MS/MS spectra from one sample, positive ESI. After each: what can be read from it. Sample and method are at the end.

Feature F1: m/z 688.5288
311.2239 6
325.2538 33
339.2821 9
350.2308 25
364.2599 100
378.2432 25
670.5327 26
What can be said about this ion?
Tentative composition C38H75NO7P+. A better scan would help confirm this. tR 21.2 min.

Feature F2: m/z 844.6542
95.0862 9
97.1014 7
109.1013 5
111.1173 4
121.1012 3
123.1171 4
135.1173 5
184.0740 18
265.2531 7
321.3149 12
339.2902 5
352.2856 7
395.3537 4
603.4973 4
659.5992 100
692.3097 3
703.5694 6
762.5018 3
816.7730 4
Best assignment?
Low-mass fragments fit 97.1014 C7H13+, 95.0862 C7H11+. tR 21.2 min.

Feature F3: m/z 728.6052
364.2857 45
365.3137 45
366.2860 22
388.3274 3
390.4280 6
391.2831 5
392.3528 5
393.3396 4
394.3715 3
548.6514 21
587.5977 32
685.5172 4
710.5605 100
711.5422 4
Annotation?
Tentative composition C42H82NO8+. A better scan would help confirm this. Much of the strong signal is not assigned to this ion. tR 21.3 min.

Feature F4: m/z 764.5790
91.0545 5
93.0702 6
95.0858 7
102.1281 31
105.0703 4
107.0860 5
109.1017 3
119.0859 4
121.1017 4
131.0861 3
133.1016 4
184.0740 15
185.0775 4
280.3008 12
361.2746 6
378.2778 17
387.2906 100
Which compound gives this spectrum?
Low-mass fragments fit 102.1281 C6H16N+, 95.0858 C7H11+, 93.0702 C7H9+. tR 21.4 min.

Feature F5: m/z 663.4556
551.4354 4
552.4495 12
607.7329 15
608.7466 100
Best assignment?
Ion formula C42H64O4P+; adduct and structure open. A better scan would help confirm this. Much of the strong signal is not assigned to this ion. tR 21.4 min.

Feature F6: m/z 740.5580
95.0858 6 C7H11+
97.0651 4
97.1015 3
109.1015 4 C8H13+
120.9665 4
121.1016 4
135.1174 4 C10H15+
146.9823 100 C2H5NaO4P+
164.0089 9 C2H8NNaO4P+
279.2693 33 C19H35O+
535.5104 26 C35H67O3+
557.4922 12 C35H66NaO3+
577.5212 7 C37H69O4+
599.5035 8
681.4855 85 C37H71NaO7P+
740.5592 14 C40H80NNaO7P+ (precursor)
Annotation?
Likely formula C40H80NO7P ([M+Na]+, ion C40H80NNaO7P+). Likely class: Glycerophospholipids. tR 21.4 min.

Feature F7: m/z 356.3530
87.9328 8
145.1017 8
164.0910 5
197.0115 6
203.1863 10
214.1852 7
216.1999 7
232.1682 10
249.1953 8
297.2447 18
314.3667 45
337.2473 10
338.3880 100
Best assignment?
Tentative composition C22H46NO2+. Much of the strong signal is not assigned to this ion. tR 21.4 min.

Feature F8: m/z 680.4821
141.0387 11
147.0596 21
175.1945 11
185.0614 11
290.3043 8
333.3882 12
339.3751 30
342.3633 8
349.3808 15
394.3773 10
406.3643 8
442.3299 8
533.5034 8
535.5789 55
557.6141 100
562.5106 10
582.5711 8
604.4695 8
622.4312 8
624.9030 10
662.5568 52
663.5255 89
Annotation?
Tentative composition C42H67NO4P+. Another ion of the same compound would help confirm this. Much of the strong signal is not assigned to this ion. tR 21.4 min.

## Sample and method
Species: Homo sapiens
Acquired on: LTQ Orbitrap Velos
Material: cells
Strain: HEK293T
Treatment: viral protein N plasmid
Time: 48 h
Project: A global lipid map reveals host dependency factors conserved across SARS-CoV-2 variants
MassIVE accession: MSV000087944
